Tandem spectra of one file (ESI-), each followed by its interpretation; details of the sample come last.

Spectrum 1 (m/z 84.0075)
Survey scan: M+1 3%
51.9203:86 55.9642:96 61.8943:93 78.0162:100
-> Reads as inorganic or metal-containing ion. Observed at 770 s. Collision energy 35.

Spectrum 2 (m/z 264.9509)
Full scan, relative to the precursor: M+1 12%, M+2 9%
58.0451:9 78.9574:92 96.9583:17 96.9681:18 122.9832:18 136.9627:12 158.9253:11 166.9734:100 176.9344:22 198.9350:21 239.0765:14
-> Ion formula C3H7O10P2-; adduct and structure open. Some main peaks are unassigned, so the spectrum may be mixed. Observed at 816 s. Collision energy 40.

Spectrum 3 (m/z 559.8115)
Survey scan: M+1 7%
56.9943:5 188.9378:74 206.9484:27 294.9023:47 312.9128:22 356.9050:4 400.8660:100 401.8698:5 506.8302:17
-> Reads as inorganic or metal-containing ion. Observed at 997 s. Collision energy 35.

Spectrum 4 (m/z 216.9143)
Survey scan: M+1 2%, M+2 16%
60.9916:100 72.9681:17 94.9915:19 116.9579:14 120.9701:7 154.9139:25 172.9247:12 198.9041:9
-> Reads as inorganic or metal-containing ion. Observed at 1033 s. Collision energy 35.

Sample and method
Source: Mus musculus
Instrument: Thermo Q Exactive Orbitrap
Preparation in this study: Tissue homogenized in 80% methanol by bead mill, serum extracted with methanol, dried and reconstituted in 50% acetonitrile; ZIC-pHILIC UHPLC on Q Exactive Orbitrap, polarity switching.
Time: embryonic day 12
Genotype: wild type dam
Health: normal pregnancy (euglycemic)
Treatment: 13C-glucose infusion of dam for 3 hours
Material: maternal serum
Study: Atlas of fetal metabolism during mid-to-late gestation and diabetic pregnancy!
